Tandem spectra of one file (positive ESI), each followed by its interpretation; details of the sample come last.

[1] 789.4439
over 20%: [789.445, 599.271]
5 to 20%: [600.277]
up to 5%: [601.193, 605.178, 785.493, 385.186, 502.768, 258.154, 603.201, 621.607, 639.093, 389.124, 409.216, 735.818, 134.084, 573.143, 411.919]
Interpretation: Ion formula probably C41H66NaO13+. This scan alone may not settle the call. Observed at 2.8 min.

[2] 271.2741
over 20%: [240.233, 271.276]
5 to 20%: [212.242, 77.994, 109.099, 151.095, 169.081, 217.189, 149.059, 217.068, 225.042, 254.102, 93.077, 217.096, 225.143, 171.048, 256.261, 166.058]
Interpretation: Tentatively putrescine-C12:0, CCCCCCCCCCCC(=O)NCCCCN or a related isomer (C16H34N2O, [M+H]+). Observed at 3.8 min.
Fragment ions: 271.276 C16H35N2O+ (precursor); 240.233 C15H30NO+; 109.099 C8H13+

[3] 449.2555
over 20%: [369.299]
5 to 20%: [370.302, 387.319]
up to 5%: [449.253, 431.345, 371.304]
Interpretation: Likely 2-[2-(2-tetradecoxyethoxy)ethoxy]ethyl hydrogen sulfate, CCCCCCCCCCCCCCOCCOCCOCCOS(=O)(=O)O or a close isomer (C20H42O7S, [M+Na]+). Class: Organic sulfuric acids and derivatives. Observed at 5.3 min.
Fragment ions: 449.253 C20H42NaO7S+ (precursor); 369.299 C20H42NaO4+
Candidates for C20H42O7S [M+Na]+, with the chance of each: 2-[2-(2-tetradecoxyethoxy)ethoxy]ethyl hydrogen sulfate, CCCCCCCCCCCCCCOCCOCCOCCOS(=O)(=O)O, p=0.76; other, p=0.24

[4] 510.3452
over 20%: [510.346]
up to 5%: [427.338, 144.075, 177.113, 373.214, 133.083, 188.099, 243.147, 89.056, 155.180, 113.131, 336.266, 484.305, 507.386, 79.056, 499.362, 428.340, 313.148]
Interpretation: By mass alone: 155.180 C11H23+, 113.131 C8H17+. Observed at 6.0 min.

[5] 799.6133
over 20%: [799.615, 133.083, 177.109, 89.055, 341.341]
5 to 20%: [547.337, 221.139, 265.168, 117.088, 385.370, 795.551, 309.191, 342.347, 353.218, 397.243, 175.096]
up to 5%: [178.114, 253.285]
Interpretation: Ion formula probably C42H87O13+. Observed at 6.0 min.

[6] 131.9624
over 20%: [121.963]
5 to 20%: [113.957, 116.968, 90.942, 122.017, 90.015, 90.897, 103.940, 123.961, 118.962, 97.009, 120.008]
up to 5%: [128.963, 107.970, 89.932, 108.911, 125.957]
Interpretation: Reads as inorganic or metal-containing ion. This scan alone may not settle the call. Observed at 7.5 min.

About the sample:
Species: Homo sapiens
Mass spectrometer: maXis
Clinical group: healthy
Material: skin
Title: DrugMetabolism
